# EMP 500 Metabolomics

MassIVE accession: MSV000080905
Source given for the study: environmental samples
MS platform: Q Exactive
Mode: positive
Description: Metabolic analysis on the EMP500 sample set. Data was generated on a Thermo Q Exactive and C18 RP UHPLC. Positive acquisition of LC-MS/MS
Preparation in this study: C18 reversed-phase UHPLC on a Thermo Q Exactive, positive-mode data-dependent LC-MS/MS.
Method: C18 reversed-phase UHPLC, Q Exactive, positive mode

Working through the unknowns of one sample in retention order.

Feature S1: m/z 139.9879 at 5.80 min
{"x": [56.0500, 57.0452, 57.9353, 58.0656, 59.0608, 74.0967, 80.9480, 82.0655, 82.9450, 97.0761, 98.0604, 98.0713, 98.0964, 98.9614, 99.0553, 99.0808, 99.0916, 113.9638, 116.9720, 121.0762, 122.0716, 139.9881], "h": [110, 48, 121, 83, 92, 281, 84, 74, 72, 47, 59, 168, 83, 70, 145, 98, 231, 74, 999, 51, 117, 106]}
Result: Probably not a sample metabolite as such: nickel adduct ion, NiC4H6N2+.

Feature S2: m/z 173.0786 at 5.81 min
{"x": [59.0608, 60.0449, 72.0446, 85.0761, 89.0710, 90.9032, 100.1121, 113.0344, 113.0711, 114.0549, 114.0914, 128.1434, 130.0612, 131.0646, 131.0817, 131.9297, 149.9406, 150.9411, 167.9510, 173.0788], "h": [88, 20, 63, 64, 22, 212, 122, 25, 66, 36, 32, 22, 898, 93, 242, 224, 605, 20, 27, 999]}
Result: Best ion formula, uncertain: C6H14NaO4+. Another ion of the same compound would help confirm this.

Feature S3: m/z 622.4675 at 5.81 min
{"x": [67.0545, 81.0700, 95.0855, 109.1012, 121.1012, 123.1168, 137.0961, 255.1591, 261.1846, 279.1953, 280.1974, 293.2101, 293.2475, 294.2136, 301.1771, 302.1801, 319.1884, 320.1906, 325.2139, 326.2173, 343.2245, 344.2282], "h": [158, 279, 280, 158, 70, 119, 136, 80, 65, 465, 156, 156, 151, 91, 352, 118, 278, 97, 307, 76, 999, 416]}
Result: Best ion formula, uncertain: C36H64NO7+.

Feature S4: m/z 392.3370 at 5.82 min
{"x": [57.0703, 71.0859, 73.0287, 80.9480, 82.9449, 85.1014, 87.0448, 89.0598, 133.0864, 145.0925, 149.0236, 150.0269, 151.0966, 161.0806, 161.1327, 167.0345, 179.0917, 306.0037], "h": [242, 224, 999, 173, 46, 60, 34, 189, 39, 38, 672, 52, 267, 35, 43, 44, 153, 35], "assignment": ["C4H9+", "C5H11+", "C3H5O2+", "", "", "C6H13+", "", "", "", "", "", "", "C6H15O4+", "", "C12H17+", "", "C7H15O5+", ""]}
Result: C21H46NO5+; most likely C21H42O5 as [M+NH4]+. No structure assigned.
Candidates for C21H42O5 [M+NH4]+, with the chance of each: CCCCCCCCCCCCCCOCCOCCOCCOC=O (in silico), p=19%; something else, p=81%

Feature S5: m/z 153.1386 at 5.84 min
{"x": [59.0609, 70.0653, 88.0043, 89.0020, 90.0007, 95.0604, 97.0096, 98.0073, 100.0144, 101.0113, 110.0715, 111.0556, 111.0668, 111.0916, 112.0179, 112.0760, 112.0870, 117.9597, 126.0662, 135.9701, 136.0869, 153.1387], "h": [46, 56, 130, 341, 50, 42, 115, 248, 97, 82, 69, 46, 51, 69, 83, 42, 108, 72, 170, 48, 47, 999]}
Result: Best ion formula, uncertain: C9H17N2+. A better scan would help confirm this.

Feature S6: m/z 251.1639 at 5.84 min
{"x": [75.9037, 79.0546, 80.9481, 81.0703, 82.9450, 95.0856, 107.0857, 109.0648, 123.0812, 124.0874, 151.0475, 154.9639, 173.1319, 192.0768, 196.0609, 233.1534, 251.1636], "h": [22, 38, 110, 89, 89, 45, 28, 999, 35, 25, 22, 20, 30, 101, 29, 33, 265], "assignment": ["", "", "", "C6H9+", "", "C7H11+", "", "C7H9O+", "", "", "", "", "", "", "", "", "precursor"]}
Result: C15H23O3+; most likely C15H22O3 as [M+H]+. No structure assigned.

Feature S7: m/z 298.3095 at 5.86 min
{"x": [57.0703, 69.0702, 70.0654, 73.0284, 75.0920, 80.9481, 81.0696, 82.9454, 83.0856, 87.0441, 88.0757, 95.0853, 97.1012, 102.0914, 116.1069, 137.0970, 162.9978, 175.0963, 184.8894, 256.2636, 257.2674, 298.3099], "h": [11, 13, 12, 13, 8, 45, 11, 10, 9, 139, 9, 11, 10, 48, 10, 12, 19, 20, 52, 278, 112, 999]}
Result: C19H40NO+; most likely C19H39NO as [M+H]+. No structure assigned.

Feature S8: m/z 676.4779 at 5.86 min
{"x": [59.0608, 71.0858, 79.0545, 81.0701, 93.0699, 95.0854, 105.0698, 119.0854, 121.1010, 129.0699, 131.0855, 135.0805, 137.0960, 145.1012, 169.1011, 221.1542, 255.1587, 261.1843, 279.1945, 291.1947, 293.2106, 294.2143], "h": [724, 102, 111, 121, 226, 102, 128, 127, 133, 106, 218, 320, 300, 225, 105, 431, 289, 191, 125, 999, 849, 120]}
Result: Fragments with one fitting formula: 169.1011 C13H13+, 145.1012 C11H13+, 131.0855 C10H11+, 129.0699 C10H9+, 121.1010 C9H13+, 119.0854 C9H11+, 105.0698 C8H9+, 95.0854 C7H11+, 93.0699 C7H9+, 81.0701 C6H9+, 79.0545 C6H7+, 71.0858 C5H11+, 59.0608 C2H7N2+.
